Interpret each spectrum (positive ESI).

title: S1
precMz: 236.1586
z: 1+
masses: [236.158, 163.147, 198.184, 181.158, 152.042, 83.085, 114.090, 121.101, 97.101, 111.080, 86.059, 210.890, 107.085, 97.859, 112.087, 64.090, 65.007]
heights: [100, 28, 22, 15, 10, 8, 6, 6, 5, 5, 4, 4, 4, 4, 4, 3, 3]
Best ion formula, uncertain: C12H25ClNO+. The selected precursor is its M+2 isotope peak. It comes off at 523 s.

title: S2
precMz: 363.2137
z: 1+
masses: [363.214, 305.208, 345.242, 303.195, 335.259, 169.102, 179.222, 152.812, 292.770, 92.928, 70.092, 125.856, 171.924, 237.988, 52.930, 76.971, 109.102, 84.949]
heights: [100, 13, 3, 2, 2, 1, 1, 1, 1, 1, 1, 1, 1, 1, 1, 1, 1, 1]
ann: ["C19H32NaO5+ (precursor)", "C17H30NaO3+ (loss of C2H2O2)", null, "C19H27O3+ (loss of H5NaO2)", null, null, null, null, null, null, null, null, null, null, null, null, "C8H13+", null]
Best ion formula, uncertain: C19H32NaO5+. It comes off at 528 s.
Possible structures for C19H32O5 [M+Na]+ (probability): 3alpha-hydroxy-3,5-dihydromonacolin L acid, CC1CCC2C(=CC(O)C(C)C2CCC(O)CC(O)CC(=O)O)C1: 0.32; something else: 0.68

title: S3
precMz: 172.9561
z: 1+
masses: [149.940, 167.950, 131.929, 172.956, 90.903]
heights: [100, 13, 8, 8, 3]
Likely inorganic or metal-containing ion. It comes off at 530 s.

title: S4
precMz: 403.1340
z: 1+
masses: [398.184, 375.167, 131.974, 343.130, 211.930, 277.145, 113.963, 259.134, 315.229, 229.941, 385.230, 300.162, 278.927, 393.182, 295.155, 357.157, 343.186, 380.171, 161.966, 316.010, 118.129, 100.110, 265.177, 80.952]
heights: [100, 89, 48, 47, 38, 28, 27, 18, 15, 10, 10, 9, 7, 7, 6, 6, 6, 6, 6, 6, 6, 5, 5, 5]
Likely iron adduct ion: FeC16H31N2O4S+. It comes off at 542 s.

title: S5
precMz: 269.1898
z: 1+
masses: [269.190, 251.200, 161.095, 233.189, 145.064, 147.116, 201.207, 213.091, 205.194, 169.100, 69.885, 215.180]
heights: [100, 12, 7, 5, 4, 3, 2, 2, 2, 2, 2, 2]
Composition C19H25O+; not identified further. This ion alone may not settle the call. It comes off at 546 s.

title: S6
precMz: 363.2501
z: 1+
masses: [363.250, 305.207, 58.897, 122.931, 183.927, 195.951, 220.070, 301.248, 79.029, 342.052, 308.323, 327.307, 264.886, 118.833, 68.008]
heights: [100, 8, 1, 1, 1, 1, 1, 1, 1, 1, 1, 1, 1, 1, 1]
Composition C20H36NaO4+; not identified further. It comes off at 547 s.

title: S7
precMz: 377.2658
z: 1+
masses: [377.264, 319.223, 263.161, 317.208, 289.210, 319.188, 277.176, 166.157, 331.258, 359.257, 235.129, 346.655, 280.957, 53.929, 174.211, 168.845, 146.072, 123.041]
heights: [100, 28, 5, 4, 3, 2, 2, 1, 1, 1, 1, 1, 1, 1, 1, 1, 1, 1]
ann: ["C21H38NaO4+ (precursor)", "C18H32NaO3+ (loss of C3H6O)", "C14H24NaO3+", "C18H30NaO3+ (loss of C3H8O)", null, null, "C15H26NaO3+", null, null, null, null, null, null, null, null, null, null, null]
C21H38NaO4+; most likely C21H38O4 as [M+Na]+. No structure assigned. It comes off at 552 s.

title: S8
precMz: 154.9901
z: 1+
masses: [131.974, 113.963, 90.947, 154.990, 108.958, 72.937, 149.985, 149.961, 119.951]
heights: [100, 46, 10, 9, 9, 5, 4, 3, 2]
Likely inorganic or metal-containing ion. It comes off at 554 s.

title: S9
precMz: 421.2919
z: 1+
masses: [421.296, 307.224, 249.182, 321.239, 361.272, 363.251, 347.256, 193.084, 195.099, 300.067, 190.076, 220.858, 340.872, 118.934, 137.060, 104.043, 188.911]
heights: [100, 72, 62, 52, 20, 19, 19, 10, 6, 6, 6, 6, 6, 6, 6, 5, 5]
Fragments with one fitting formula: 137.060 C8H9O2+. Tentative formulas, best first: C23H42NaO5+ 0.21. It comes off at 556 s.

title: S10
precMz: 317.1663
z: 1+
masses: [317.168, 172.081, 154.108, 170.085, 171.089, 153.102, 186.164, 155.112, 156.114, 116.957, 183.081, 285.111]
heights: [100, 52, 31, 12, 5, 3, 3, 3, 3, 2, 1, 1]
Fragments with one fitting formula: 154.108 C6H12N5+, 153.102 C8H13N2O+. It comes off at 557 s.

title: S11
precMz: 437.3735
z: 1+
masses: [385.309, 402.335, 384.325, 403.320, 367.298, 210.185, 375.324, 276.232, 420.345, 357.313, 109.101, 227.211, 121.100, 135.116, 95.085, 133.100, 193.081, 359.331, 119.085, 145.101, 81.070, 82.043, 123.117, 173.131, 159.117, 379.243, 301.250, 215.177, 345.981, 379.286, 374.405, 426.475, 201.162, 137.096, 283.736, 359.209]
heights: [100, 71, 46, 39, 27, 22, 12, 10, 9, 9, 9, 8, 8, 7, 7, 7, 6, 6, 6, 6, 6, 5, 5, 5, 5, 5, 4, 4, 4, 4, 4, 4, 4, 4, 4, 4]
Losses from the precursor: H2O + NH3 to 402.335. Tentative formulas, best first: C26H49N2O3+ 0.88. Top candidate: [M+H]+ of C26H48N2O3. Under C26H49N2O3+: main product ions: 420.345 C26H46NO3+, 402.335 C26H44NO2+, 384.325 C26H42NO+, 375.324 C25H43O2+, 357.313 C25H41O+, 276.232 C18H30NO+, 227.211 C13H27N2O+, 210.185 C13H24NO+, 173.131 C13H17+, 159.117 C12H15+, 145.101 C11H13+, 135.116 C10H15+, 133.100 C10H13+, 123.117 C9H15+, 121.100 C9H13+, 119.085 C9H11+, 109.101 C8H13+, 95.085 C7H11+, 81.070 C6H9+. It comes off at 560 s.

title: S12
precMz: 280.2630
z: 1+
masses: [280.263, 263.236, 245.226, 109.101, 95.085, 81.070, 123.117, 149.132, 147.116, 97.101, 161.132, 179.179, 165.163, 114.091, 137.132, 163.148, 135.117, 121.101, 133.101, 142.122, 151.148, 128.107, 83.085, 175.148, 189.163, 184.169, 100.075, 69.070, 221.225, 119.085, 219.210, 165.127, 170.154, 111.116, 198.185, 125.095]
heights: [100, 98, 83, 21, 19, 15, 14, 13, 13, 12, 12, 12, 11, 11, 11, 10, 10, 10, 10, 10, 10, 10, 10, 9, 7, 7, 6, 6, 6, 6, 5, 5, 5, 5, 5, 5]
ann: ["C18H34NO+ (precursor)", "C18H31O+ (loss of NH3)", "C18H29+ (loss of H2O + NH3)", "C8H13+", "C7H11+", "C6H9+", "C9H15+", "C11H17+", "C11H15+", "C7H13+", null, "C13H23+", "C12H21+", "C6H12NO+", "C10H17+", "C12H19+", "C10H15+", "C9H13+", "C10H13+", "C8H16NO+", "C11H19+", "C7H14NO+", "C6H11+", null, null, "C11H22NO+ (loss of C7H12)", "C5H10NO+", "C5H9+", "C16H29+ (loss of C2H5NO)", "C9H11+", "C16H27+ (loss of C2H7NO)", "C11H17O+", "C10H20NO+", "C8H15+", "C12H24NO+ (loss of C6H10)", "C8H13O+"]
Tentatively the lipid FA 18:2 amide (C18H33NO, [M+H]+). It comes off at 571 s.

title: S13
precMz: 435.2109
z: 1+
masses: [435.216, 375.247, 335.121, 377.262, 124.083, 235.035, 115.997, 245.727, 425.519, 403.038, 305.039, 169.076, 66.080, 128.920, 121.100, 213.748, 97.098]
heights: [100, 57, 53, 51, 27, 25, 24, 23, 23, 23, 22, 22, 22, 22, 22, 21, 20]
Best ion formula, uncertain: C18H37NaO8P+. This scan alone may not settle the call. It comes off at 574 s.

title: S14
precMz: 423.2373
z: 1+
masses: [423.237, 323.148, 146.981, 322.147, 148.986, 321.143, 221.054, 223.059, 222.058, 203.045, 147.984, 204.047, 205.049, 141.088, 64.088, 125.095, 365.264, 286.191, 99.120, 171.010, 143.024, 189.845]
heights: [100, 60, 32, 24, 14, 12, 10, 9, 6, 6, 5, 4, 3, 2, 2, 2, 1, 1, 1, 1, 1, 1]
Best ion formula, uncertain: C18H39NaO7P+. The selected precursor is its M+2 isotope peak. It comes off at 575 s.

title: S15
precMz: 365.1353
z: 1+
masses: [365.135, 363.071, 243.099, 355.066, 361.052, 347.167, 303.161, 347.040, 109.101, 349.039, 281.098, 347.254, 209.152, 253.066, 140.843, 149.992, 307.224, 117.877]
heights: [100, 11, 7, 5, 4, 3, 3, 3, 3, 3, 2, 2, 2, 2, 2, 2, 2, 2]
Best ion formula, uncertain: C20H22NaO5+. This scan alone may not settle the call. It comes off at 577 s.

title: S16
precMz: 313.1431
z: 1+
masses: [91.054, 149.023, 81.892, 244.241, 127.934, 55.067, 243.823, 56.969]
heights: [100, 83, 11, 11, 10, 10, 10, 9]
ann: ["C7H7+", "C8H5O3+", null, null, null, null, null, null]
[M+H]+ of C19H20O4; a weak lead is Benzyl butyl phthalate, CCCCOC(=O)c1ccccc1C(=O)OCc1ccccc1 or something close to it. Class: Benzene and substituted derivatives. It comes off at 580 s.
Possible structures for C19H20O4 [M+H]+ (probability): Benzyl butyl phthalate, CCCCOC(=O)c1ccccc1C(=O)OCc1ccccc1: 0.66; something else: 0.34

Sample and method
Acquired on: LTQ Orbitrap Elite
Run type: blank
Study: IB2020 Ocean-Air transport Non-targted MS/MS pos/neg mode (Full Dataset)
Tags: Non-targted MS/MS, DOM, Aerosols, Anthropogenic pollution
